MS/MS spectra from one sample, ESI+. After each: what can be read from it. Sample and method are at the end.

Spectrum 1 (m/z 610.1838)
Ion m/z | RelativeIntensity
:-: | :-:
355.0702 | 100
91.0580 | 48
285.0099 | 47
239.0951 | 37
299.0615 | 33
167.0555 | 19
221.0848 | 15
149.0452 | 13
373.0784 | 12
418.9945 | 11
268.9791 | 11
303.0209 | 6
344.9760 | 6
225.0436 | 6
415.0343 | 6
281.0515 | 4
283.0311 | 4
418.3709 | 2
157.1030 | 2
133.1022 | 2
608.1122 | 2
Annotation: Likely siloxane background ion. It comes off at 11.4 min.

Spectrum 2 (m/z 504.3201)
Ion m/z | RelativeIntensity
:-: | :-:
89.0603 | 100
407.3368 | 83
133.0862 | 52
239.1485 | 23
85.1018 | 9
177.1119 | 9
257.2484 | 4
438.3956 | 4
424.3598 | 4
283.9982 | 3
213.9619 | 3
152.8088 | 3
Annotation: Likely C12-alkyl-5-ethoxy-sulfate, CCCCCCCCCCCCOCCOCCOCCOCCOCCOS(=O)(=O)O or a close isomer (C22H46O9S, [M+NH4]+). Likely class: Organic sulfuric acids and derivatives. It comes off at 11.5 min.
Peak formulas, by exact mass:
  85.1018 C6H13+
  89.0603 C4H9O2+
  177.1119 C8H17O4+
  239.1485 C10H23O6+
  257.2484 C16H33O2+
  407.3368 C22H47O6+ (loss of H3NO3S)
Candidates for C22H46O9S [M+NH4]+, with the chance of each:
  C12-alkyl-5-ethoxy-sulfate, CCCCCCCCCCCCOCCOCCOCCOCCOCCOS(=O)(=O)O (0.73)
  something else (0.27)

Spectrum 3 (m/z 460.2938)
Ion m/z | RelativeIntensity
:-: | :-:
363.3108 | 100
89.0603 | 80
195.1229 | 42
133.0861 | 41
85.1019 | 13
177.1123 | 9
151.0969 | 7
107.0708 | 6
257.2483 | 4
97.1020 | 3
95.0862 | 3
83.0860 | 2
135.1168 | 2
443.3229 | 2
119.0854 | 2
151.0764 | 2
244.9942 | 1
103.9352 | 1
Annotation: Likely CCCCCCCCCCCCOCCOCCOCCOCCOS(=O)(=O)O or a close isomer (C20H42O8S, [M+NH4]+). Likely class: Organic sulfuric acids and derivatives. It comes off at 11.4 min.
Peak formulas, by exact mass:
  85.1019 C6H13+
  89.0603 C4H9O2+
  107.0708 C4H11O3+
  151.0969 C6H15O4+
  177.1123 C8H17O4+
  195.1229 C8H19O5+
  257.2483 C16H33O2+
  363.3108 C20H43O5+ (loss of H3NO3S)
Candidates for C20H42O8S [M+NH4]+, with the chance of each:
  CCCCCCCCCCCCOCCOCCOCCOCCOS(=O)(=O)O (0.75)
  something else (0.25)

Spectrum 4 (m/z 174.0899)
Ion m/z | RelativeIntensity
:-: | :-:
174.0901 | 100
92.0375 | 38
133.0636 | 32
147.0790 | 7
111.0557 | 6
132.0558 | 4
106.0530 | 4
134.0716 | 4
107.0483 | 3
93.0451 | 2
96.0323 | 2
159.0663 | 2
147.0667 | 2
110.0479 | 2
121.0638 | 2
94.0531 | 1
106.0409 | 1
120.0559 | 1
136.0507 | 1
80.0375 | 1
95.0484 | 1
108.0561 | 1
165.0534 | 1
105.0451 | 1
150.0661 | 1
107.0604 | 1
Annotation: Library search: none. Formula: undetermined. Mass differences fit HCN to 147.0790. Low-mass fragments fit 134.0716 C7H8N3+, 132.0558 C7H6N3+. It comes off at 11.1 min.

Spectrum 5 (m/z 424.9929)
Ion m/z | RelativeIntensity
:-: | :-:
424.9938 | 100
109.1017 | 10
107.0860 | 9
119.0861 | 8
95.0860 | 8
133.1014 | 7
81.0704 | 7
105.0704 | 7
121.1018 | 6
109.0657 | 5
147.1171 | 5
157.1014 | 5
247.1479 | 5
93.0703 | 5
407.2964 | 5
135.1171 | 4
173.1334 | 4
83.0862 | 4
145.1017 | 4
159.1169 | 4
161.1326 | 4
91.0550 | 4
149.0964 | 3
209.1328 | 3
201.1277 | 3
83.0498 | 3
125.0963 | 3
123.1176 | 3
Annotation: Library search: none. Ranked ion formulas (unconfirmed): C22H15BrClO2+, score 0.36; C17H16BrCl2N4+, score 0.27. Low-mass fragments fit 161.1326 C12H17+, 159.1169 C12H15+, 149.0964 C10H13O+, 147.1171 C11H15+, 135.1171 C10H15+, 125.0963 C8H13O+, 121.1018 C9H13+, 119.0861 C9H11+, 109.1017 C8H13+, 107.0860 C8H11+, 105.0704 C8H9+, 95.0860 C7H11+, 93.0703 C7H9+, 81.0704 C6H9+. It comes off at 11.1 min.

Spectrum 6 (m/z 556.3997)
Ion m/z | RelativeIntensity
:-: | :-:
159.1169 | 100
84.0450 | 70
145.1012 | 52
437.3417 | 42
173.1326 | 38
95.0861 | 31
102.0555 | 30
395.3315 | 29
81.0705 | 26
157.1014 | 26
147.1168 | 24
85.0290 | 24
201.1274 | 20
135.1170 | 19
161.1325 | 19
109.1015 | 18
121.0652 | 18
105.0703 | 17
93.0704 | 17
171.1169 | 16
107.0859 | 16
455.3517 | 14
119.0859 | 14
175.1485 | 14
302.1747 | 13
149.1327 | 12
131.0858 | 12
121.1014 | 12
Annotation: C34H54NO5+; most likely C34H53NO5 as [M+H]+. No structure assigned. It comes off at 11.5 min.
Peak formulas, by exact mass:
  81.0705 C6H9+
  84.0450 C4H6NO+
  85.0290 C4H5O2+
  93.0704 C7H9+
  95.0861 C7H11+
  102.0555 C4H8NO2+
  105.0703 C8H9+
  107.0859 C8H11+
  109.1015 C8H13+
  119.0859 C9H11+
  121.0652 C8H9O+
  121.1014 C9H13+
  131.0858 C10H11+
  135.1170 C10H15+
  147.1168 C11H15+
  149.1327 C11H17+
  159.1169 C12H15+
  161.1325 C12H17+
  171.1169 C13H15+
  173.1326 C13H17+
  175.1485 C13H19+
  201.1274 C14H17O+
  302.1747 C18H24NO3+
  395.3315 C28H43O+ (loss of C6H11NO4)
  437.3417 C30H45O2+ (loss of C4H9NO3)
  455.3517 C30H47O3+ (loss of C4H7NO2)

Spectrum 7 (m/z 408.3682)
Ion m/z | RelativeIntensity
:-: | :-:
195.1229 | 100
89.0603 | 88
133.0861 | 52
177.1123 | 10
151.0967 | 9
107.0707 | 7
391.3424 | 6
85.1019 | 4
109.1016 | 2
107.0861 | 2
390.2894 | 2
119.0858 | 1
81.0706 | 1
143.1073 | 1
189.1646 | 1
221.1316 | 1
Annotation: [M+NH4]+ of C22H46O5; a weak lead is 2-[2-[2-(2-tetradecoxyethoxy)ethoxy]ethoxy]ethanol, CCCCCCCCCCCCCCOCCOCCOCCOCCO or something close to it. It comes off at 11.2 min.
Peak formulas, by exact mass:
  85.1019 C6H13+
  107.0707 C4H11O3+
  151.0967 C6H15O4+
  195.1229 C8H19O5+
  391.3424 C22H47O5+ (loss of NH3)
Candidates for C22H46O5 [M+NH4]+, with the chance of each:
  2-[2-[2-(2-tetradecoxyethoxy)ethoxy]ethoxy]ethanol, CCCCCCCCCCCCCCOCCOCCOCCOCCO (0.64)
  something else (0.36)

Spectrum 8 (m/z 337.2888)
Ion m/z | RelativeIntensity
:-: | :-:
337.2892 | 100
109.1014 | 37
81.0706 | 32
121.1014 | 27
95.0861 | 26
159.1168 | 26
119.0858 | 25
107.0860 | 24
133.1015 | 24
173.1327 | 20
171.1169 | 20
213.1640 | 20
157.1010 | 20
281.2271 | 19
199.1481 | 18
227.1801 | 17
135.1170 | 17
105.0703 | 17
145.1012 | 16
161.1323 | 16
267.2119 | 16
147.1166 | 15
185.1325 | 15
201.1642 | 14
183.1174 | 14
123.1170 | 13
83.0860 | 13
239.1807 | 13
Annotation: Ion formula probably C25H37+. It comes off at 11.3 min.
Peak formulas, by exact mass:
  81.0706 C6H9+
  83.0860 C6H11+
  95.0861 C7H11+
  105.0703 C8H9+
  107.0860 C8H11+
  109.1014 C8H13+
  119.0858 C9H11+
  121.1014 C9H13+
  123.1170 C9H15+
  135.1170 C10H15+
  147.1166 C11H15+ (loss of C14H22)
  159.1168 C12H15+ (loss of C13H22)
  161.1323 C12H17+ (loss of C13H20)
  171.1169 C13H15+ (loss of C12H22)
  173.1327 C13H17+ (loss of C12H20)
  183.1174 C14H15+ (loss of C11H22)
  185.1325 C14H17+ (loss of C11H20)
  199.1481 C15H19+ (loss of C10H18)
  201.1642 C15H21+ (loss of C10H16)
  213.1640 C16H21+ (loss of C9H16)
  227.1801 C17H23+ (loss of C8H14)
  239.1807 C18H23+ (loss of C7H14)
  267.2119 C20H27+ (loss of C5H10)
  281.2271 C21H29+ (loss of C4H8)
  337.2892 precursor

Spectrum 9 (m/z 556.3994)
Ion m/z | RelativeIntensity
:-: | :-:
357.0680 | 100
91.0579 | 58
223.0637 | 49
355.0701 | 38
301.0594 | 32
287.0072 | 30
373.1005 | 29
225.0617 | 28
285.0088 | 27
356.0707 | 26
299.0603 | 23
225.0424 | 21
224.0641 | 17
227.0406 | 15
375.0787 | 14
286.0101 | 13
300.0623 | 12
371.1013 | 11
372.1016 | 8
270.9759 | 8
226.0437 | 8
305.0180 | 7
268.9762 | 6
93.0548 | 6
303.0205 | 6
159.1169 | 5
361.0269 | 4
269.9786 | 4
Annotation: Ion formula C34H54NO5+; adduct and structure open. A better scan would help confirm this. Some main peaks are unassigned, so the spectrum may be mixed. It comes off at 11.1 min.

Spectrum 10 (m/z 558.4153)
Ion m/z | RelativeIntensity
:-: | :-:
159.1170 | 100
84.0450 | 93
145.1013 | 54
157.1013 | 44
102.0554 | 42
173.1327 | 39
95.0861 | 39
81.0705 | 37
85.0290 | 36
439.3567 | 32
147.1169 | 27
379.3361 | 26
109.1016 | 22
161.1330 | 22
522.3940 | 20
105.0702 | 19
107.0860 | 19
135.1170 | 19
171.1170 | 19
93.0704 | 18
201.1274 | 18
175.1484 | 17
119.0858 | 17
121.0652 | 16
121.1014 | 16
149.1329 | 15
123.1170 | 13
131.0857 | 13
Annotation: C34H56NO5+; most likely C34H55NO5 as [M+H]+. No structure assigned. It comes off at 11.5 min.
Peak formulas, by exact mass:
  81.0705 C6H9+
  84.0450 C4H6NO+
  85.0290 C4H5O2+
  93.0704 C7H9+
  95.0861 C7H11+
  102.0554 C4H8NO2+
  105.0702 C8H9+
  107.0860 C8H11+
  109.1016 C8H13+
  119.0858 C9H11+
  121.0652 C8H9O+
  121.1014 C9H13+
  123.1170 C9H15+
  131.0857 C10H11+
  135.1170 C10H15+
  147.1169 C11H15+
  149.1329 C11H17+
  159.1170 C12H15+
  161.1330 C12H17+
  171.1170 C13H15+
  173.1327 C13H17+
  175.1484 C13H19+
  201.1274 C14H17O+
  379.3361 C28H43+ (loss of C6H13NO5)
  439.3567 C30H47O2+ (loss of C4H9NO3)
  522.3940 C34H52NO3+ (loss of 2 H2O)

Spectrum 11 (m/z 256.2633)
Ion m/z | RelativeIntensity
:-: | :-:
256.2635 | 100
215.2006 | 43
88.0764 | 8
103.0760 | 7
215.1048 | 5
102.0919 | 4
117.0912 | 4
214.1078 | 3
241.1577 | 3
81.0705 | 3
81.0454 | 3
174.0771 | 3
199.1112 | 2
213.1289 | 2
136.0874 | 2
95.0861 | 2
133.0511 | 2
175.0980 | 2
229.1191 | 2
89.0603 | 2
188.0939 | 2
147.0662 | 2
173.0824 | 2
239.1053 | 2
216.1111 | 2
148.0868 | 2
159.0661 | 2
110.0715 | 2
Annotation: Ion formula probably C16H34NO+. A better scan would help confirm this. It comes off at 11.2 min.

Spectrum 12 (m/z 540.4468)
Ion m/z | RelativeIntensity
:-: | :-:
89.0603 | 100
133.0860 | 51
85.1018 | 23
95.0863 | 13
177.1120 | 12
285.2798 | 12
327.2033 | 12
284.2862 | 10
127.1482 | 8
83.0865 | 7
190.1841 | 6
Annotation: [M+NH4]+ of C28H58O8; a weak lead is CCCCCCCCCCCCCCOCCOCCOCCOCCOCCOCCOCCO or something close to it. It comes off at 11.3 min.
Peak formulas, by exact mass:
  83.0865 C6H11+
  85.1018 C6H13+
  95.0863 C7H11+
  127.1482 C9H19+
  285.2798 C18H37O2+
Candidates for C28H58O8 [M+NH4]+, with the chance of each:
  CCCCCCCCCCCCCCOCCOCCOCCOCCOCCOCCOCCO (0.57)
  something else (0.43)

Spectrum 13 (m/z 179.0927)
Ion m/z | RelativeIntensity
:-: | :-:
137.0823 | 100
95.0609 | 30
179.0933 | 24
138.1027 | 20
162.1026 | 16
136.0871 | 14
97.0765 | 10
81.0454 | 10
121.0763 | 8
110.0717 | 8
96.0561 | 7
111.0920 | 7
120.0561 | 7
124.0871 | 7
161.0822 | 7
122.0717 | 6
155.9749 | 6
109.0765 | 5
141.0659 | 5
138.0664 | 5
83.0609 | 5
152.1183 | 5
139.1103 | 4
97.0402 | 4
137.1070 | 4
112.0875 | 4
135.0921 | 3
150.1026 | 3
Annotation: C8H11N4O+; most likely C8H10N4O as [M+H]+. No structure assigned. It comes off at 11.2 min.
Peak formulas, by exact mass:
  81.0454 C4H5N2+ (loss of C4H6N2O)
  83.0609 C4H7N2+ (loss of C4H4N2O)
  95.0609 C5H7N2+ (loss of C3H4N2O)
  96.0561 C4H6N3+ (loss of C4H5NO)
  97.0765 C5H9N2+ (loss of C3H2N2O)
  109.0765 C6H9N2+ (loss of C2H2N2O)
  110.0717 C5H8N3+ (loss of C3H3NO)
  111.0920 C6H11N2+ (loss of C2N2O)
  120.0561 C6H6N3+ (loss of C2H5NO)
  121.0763 C7H9N2+ (loss of CH2N2O)
  122.0717 C6H8N3+ (loss of C2H3NO)
  124.0871 C6H10N3+ (loss of C2HNO)
  136.0871 C7H10N3+ (loss of HNCO)
  137.0823 C6H9N4+ (loss of C2H2O)
  138.0664 C6H8N3O+ (loss of C2H3N)
  161.0822 C8H9N4+ (loss of H2O)
  179.0933 precursor

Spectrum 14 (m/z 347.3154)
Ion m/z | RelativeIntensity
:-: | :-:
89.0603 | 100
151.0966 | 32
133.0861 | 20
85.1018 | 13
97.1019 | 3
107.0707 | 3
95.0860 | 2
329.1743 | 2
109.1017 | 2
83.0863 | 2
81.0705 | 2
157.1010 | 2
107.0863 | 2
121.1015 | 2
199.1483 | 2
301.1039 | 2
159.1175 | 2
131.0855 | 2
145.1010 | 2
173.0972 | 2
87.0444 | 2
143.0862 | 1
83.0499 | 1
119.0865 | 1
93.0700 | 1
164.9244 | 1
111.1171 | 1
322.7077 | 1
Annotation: Likely 2-[2-(2-tetradecoxyethoxy)ethoxy]ethanol, CCCCCCCCCCCCCCOCCOCCOCCO or a close isomer (C20H42O4, [M+H]+). Likely class: Organooxygen compounds. It comes off at 11.3 min.
Peak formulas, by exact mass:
  85.1018 C6H13+
  151.0966 C6H15O4+ (loss of C14H28)
Candidates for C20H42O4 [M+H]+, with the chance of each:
  2-[2-(2-tetradecoxyethoxy)ethoxy]ethanol, CCCCCCCCCCCCCCOCCOCCOCCO (0.72)
  something else (0.28)

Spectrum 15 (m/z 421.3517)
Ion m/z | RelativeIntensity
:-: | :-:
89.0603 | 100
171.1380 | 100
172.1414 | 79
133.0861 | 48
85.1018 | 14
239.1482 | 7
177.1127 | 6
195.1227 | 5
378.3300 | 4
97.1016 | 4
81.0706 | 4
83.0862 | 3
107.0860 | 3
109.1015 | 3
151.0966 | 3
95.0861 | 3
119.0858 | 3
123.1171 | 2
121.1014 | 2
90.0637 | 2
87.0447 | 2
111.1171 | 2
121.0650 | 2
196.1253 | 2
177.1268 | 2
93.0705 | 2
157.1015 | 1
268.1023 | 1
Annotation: C23H49O6+; most likely C23H48O6 as [M+H]+. No structure assigned. It comes off at 11.1 min.
Peak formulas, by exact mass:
  85.1018 C6H13+
  97.1016 C7H13+
  171.1380 C10H19O2+
  195.1227 C8H19O5+
Candidates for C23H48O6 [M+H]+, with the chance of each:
  2-[2-[2-[2-(2-tridecoxyethoxy)ethoxy]ethoxy]ethoxy]ethanol, CCCCCCCCCCCCCOCCOCCOCCOCCOCCO (0.26)
  something else (0.74)

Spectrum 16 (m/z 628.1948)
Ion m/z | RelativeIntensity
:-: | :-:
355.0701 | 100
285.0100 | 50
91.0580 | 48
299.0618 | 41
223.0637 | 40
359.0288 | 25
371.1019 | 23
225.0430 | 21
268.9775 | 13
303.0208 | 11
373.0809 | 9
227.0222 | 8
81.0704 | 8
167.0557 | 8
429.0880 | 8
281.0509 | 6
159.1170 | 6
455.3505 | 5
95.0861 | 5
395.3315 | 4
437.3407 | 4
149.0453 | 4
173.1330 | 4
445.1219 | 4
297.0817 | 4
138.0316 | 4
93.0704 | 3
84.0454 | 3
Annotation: Likely siloxane background ion. It comes off at 11.5 min.

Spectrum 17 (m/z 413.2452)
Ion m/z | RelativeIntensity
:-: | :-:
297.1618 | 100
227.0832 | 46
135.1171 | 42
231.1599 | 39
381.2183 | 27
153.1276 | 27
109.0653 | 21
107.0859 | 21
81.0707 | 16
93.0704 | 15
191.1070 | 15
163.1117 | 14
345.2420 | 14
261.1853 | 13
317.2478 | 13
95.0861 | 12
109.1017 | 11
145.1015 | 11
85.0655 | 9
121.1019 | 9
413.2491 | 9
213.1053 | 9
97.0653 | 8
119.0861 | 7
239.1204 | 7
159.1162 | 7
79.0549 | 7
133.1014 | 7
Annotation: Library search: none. Ranked ion formulas (unconfirmed): C22H38O5P+, score 0.79. Top candidate: [M+H]+ of C22H37O5P. Under C22H38O5P+: main product ions: 317.2478 C21H33O2+, 297.1618 C16H26O3P+, 261.1853 C17H25O2+, 227.0832 C11H16O3P+, 191.1070 C12H15O2+, 163.1117 C11H15O+, 159.1162 C12H15+, 153.1276 C10H17O+, 135.1171 C10H15+, 121.1019 C9H13+, 119.0861 C9H11+, 109.1017 C8H13+, 109.0653 C7H9O+, 107.0859 C8H11+, 97.0653 C6H9O+, 95.0861 C7H11+, 93.0704 C7H9+, 85.0655 C5H9O+, 81.0707 C6H9+, 79.0549 C6H7+. It comes off at 11.2 min.

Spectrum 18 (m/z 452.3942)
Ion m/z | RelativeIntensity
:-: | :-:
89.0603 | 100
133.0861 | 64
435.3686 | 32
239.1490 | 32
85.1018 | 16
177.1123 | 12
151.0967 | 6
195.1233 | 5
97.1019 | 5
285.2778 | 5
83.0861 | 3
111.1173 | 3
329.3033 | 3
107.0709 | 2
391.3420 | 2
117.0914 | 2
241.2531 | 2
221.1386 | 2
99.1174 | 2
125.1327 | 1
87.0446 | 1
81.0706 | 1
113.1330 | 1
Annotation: Likely CCCCCCCCCCCCCCOCCOCCOCCOCCOCCO or a close isomer (C24H50O6, [M+NH4]+). Likely class: Organooxygen compounds. It comes off at 11.3 min.
Peak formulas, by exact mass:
  85.1018 C6H13+
  97.1019 C7H13+
  151.0967 C6H15O4+
  195.1233 C8H19O5+
  239.1490 C10H23O6+
  435.3686 C24H51O6+ (loss of NH3)
Candidates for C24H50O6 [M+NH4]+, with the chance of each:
  CCCCCCCCCCCCCCOCCOCCOCCOCCOCCO (0.73)
  something else (0.27)

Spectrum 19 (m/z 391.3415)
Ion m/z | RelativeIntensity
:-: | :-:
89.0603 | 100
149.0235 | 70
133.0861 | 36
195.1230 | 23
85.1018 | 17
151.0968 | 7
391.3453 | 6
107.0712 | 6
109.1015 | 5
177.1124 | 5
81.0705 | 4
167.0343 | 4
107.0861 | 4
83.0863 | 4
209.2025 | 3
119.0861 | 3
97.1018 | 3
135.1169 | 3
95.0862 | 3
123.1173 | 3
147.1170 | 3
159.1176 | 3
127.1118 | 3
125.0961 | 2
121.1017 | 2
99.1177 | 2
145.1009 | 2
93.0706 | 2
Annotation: [M+H]+ of C22H46O5; a weak lead is 2-[2-[2-(2-tetradecoxyethoxy)ethoxy]ethoxy]ethanol, CCCCCCCCCCCCCCOCCOCCOCCOCCO or something close to it. Likely class: Organooxygen compounds. It comes off at 11.3 min.
Peak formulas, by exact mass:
  81.0705 C6H9+
  85.1018 C6H13+
  107.0712 C4H11O3+
  107.0861 C8H11+
  109.1015 C8H13+
  151.0968 C6H15O4+
  195.1230 C8H19O5+ (loss of C14H28)
  391.3453 precursor
Candidates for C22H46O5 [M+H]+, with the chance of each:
  2-[2-[2-(2-tetradecoxyethoxy)ethoxy]ethoxy]ethanol, CCCCCCCCCCCCCCOCCOCCOCCOCCO (0.70)
  something else (0.30)

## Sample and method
Source given for the study: environmental samples
MS platform: Q Exactive
Preparation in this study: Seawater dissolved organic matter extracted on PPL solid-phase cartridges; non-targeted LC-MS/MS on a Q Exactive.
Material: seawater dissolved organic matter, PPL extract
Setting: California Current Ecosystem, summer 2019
Extract: PPL solid-phase extraction
Study: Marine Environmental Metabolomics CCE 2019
